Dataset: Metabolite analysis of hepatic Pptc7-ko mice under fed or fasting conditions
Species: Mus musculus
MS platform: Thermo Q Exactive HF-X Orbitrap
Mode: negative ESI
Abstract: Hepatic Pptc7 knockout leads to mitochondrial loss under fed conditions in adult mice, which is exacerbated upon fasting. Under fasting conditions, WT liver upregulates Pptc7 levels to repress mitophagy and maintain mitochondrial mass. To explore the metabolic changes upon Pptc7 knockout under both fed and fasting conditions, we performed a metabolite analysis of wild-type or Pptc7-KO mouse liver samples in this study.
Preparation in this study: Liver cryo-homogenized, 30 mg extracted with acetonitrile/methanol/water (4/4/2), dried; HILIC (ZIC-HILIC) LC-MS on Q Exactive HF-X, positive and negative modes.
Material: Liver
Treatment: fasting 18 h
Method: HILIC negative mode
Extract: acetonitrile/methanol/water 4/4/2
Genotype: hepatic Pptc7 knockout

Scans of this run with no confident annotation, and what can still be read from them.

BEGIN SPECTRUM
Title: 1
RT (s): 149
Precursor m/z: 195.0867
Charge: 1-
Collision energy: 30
59.0127: 100 (C2H3O2-),
176.9286: 6
END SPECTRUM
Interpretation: Ion formula probably C7H15O6-.

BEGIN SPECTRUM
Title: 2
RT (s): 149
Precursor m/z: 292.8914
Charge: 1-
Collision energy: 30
232.9245: 26 (C4H3Cl2O7-),
274.8810: 100 (C5HCl2O7S-),
292.8915: 23 (precursor)
END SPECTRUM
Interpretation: Ion formula probably C5H3Cl2O8S-.

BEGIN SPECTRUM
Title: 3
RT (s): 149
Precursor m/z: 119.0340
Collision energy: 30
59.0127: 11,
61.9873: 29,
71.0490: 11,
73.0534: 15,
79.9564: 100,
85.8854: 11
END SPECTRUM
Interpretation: Neutral losses: C2H4O2 to 59.0127. No formula scored well. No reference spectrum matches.
